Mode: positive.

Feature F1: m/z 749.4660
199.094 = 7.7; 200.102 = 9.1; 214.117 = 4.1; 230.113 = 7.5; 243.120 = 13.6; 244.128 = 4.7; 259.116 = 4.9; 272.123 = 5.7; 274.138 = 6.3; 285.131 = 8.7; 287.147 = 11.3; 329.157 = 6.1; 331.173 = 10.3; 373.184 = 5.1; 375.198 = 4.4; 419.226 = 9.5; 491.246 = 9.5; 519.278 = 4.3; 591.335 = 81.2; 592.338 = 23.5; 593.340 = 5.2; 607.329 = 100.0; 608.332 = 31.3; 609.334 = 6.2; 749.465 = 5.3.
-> No confident formula. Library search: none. tR 1103 s.

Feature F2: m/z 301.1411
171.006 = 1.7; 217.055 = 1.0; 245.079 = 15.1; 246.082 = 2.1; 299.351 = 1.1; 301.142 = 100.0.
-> Ion C16H22NaO4+, likely [M+Na]+ of C16H22O4; structure open. (p = 0.85). tR 962 s.
Fragment ions: m/z 301.142 precursor; m/z 245.079 C12H14NaO4+ (C4H8 lost)
Structure candidates for C16H22O4 [M+Na]+, most likely first: Dibutyl phthalate, CCCCOC(=O)c1ccccc1C(=O)OCCCC (30%); Diisobutyl phthalate, CC(C)COC(=O)c1ccccc1C(=O)OCC(C)C (29%); Butyl isobutyl phthalate, CCCCOC(=O)c1ccccc1C(=O)OCC(C)C (4%); not listed (37%)

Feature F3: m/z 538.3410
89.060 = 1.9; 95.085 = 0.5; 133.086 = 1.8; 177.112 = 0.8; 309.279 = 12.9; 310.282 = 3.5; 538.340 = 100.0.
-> Fragments with one fitting formula: 133.086 C6H13O3+, 89.060 C4H9O2+. No confident formula. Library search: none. tR 1199 s.

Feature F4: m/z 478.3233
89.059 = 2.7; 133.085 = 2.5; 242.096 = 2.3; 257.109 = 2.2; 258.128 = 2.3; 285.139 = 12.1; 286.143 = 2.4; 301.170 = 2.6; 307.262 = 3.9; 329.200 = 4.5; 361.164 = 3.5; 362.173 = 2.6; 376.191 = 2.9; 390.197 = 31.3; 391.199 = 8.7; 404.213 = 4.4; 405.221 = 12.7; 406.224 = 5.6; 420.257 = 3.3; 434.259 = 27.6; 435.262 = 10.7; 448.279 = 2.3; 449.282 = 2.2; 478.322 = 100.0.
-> Ion formula probably C33H40N3+. tR 1001 s.

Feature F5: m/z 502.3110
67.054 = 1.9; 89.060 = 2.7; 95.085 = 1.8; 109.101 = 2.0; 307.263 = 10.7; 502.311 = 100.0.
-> Fragments with one fitting formula: 109.101 C8H13+, 89.060 C4H9O2+, 67.054 C5H7+. Commonly read as 89.060 (polyethylene glycol unit), though other structures fit. No confident formula. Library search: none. tR 1000 s.

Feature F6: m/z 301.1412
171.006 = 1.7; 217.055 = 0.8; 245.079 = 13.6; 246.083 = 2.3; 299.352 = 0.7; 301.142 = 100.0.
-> Tentatively Diisobutyl phthalate, CC(C)COC(=O)c1ccccc1C(=O)OCC(C)C or a related isomer (C16H22O4, [M+Na]+). (p = 0.52). tR 965 s.
Fragment ions: m/z 301.142 precursor; m/z 245.079 C12H14NaO4+ (C4H8 lost)
Structure candidates for C16H22O4 [M+Na]+, most likely first: Dibutyl phthalate, CCCCOC(=O)c1ccccc1C(=O)OCCCC (30%); Diisobutyl phthalate, CC(C)COC(=O)c1ccccc1C(=O)OCC(C)C (27%); Butyl isobutyl phthalate, CCCCOC(=O)c1ccccc1C(=O)OCC(C)C (4%); not listed (39%)

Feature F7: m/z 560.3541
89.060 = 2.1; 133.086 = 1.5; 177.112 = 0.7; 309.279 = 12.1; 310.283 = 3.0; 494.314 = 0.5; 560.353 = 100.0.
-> Fragments with one fitting formula: 133.086 C6H13O3+, 89.060 C4H9O2+. Commonly read as 89.060 (polyethylene glycol unit), though other structures fit. No confident formula. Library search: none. tR 1200 s.

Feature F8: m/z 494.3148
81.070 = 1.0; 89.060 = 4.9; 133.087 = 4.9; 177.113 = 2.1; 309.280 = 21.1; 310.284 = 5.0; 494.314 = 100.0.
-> Fragments with one fitting formula: 133.087 C6H13O3+, 89.060 C4H9O2+. Commonly read as 133.087 (polyethylene glycol unit), 89.060 (polyethylene glycol unit), though other structures fit. No confident formula. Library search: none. tR 1197 s.

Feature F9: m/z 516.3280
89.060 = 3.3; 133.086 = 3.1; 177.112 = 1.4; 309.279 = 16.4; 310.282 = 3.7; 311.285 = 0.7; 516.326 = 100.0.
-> Fragments with one fitting formula: 133.086 C6H13O3+, 89.060 C4H9O2+. Commonly read as 133.086 (polyethylene glycol unit), 89.060 (polyethylene glycol unit), though other structures fit. Candidate ion formulas, none certain: C25H46N3O8+ (score 0.27, explains 81%). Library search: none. tR 1197 s.

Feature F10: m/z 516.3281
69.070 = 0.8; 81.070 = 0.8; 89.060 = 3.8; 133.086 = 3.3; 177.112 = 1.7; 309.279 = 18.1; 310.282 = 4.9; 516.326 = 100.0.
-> Fragments with one fitting formula: 133.086 C6H13O3+, 89.060 C4H9O2+. Commonly read as 133.086 (polyethylene glycol unit), 89.060 (polyethylene glycol unit), though other structures fit. Candidate ion formulas, none certain: C25H46N3O8+ (score 0.36, explains 83%). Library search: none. tR 1197 s.

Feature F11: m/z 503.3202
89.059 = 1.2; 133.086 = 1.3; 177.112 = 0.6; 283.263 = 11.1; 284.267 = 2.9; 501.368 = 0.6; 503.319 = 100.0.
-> Fragments with one fitting formula: 133.086 C6H13O3+, 89.059 C4H9O2+. Candidate ion formulas, none certain: C26H47O9+ (score 0.09, explains 72%). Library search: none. tR 1185 s.

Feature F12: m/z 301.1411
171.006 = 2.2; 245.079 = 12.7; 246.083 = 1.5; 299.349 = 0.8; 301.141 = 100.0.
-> [M+Na]+ of C16H22O4; probably Dibutyl phthalate, CCCCOC(=O)c1ccccc1C(=O)OCCCC or a near isomer. (p = 0.74). tR 963 s.
Fragment ions: m/z 301.141 precursor; m/z 245.079 C12H14NaO4+ (C4H8 lost)
Structure candidates for C16H22O4 [M+Na]+, most likely first: Dibutyl phthalate, CCCCOC(=O)c1ccccc1C(=O)OCCCC (74%); Diisobutyl phthalate, CC(C)COC(=O)c1ccccc1C(=O)OCC(C)C (9%); not listed (17%)

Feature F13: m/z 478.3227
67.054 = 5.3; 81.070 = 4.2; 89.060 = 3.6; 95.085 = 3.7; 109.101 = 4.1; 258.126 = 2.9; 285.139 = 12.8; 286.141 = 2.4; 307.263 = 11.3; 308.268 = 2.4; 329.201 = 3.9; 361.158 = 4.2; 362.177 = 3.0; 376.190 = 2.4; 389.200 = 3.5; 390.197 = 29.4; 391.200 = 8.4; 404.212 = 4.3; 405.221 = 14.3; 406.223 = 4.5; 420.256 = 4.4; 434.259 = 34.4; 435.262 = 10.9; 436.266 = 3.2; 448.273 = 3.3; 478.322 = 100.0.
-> [M+H]+ of C33H39N3; best candidate, uncertain: CCN=C1C=CC(=C(c2ccc(N(CC)CC)cc2)c2ccc(N(CC)CC)cc2)c2ccccc21. tR 998 s.

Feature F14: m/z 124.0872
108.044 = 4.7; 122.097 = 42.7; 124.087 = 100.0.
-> Composition C6H10N3+; not identified further. A better scan would help confirm this. tR 1154 s.

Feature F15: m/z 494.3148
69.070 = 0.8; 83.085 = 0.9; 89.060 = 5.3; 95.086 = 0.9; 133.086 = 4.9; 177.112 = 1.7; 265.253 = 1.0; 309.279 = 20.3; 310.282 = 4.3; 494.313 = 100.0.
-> Fragments with one fitting formula: 133.086 C6H13O3+, 89.060 C4H9O2+. Commonly read as 133.086 (polyethylene glycol unit), 89.060 (polyethylene glycol unit), though other structures fit. Candidate ion formulas, none certain: C24H48NO7S+ (score 0.29, explains 85%). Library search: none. tR 1196 s.

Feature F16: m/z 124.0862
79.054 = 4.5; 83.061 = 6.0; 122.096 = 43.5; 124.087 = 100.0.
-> Ion C6H10N3+, likely [M+H]+ of C6H9N3; structure open. tR 1142 s.

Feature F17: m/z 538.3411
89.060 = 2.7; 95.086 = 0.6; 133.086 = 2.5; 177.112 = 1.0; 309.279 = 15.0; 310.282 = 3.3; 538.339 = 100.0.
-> Fragments with one fitting formula: 133.086 C6H13O3+, 89.060 C4H9O2+. Commonly read as 133.086 (polyethylene glycol unit), 89.060 (polyethylene glycol unit), though other structures fit. No confident formula. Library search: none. tR 1198 s.

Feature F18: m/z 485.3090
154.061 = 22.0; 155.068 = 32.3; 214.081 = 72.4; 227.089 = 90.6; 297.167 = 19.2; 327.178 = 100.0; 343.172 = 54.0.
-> Fragments with one fitting formula: 154.061 C6H8N3O2+. Candidate ion formulas, none certain: C24H46NaO8+ (score 0.39, explains 91%). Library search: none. tR 1084 s.

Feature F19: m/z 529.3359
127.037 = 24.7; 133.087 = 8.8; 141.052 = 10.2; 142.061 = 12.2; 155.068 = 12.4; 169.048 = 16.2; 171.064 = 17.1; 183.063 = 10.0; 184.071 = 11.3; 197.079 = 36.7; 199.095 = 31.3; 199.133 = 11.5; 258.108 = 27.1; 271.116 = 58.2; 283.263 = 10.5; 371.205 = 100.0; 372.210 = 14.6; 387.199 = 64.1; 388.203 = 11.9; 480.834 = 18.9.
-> Ion C26H50NaO9+, likely [M+Na]+ of C26H50O9; structure open. (p = 0.77). tR 1085 s.
Fragment ions: m/z 387.199 C17H32NaO8+; m/z 371.205 C17H32NaO7+; m/z 283.263 C18H35O2+; m/z 271.116 C11H20NaO6+; m/z 199.133 C11H19O3+; m/z 199.095 C8H16NaO4+; m/z 197.079 C8H14NaO4+; m/z 183.063 C7H12NaO4+; m/z 171.064 C6H12NaO4+; m/z 155.068 C6H12NaO3+; m/z 141.052 C5H10NaO3+; m/z 133.087 C6H13O3+; m/z 127.037 C4H8NaO3+
Structure candidates for C26H50O9 [M+Na]+, most likely first: CCCCCCCCC1OOC(CCCCCCCC(=O)OCCOCCOCCOCCO)O1 (in silico) (12%); not listed (88%)

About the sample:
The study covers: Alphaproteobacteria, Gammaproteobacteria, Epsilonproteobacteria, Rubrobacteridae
MS platform: maXis
Method: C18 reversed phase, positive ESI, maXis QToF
Material: bacterial cells
Extract: acetone extract of biomass
Project: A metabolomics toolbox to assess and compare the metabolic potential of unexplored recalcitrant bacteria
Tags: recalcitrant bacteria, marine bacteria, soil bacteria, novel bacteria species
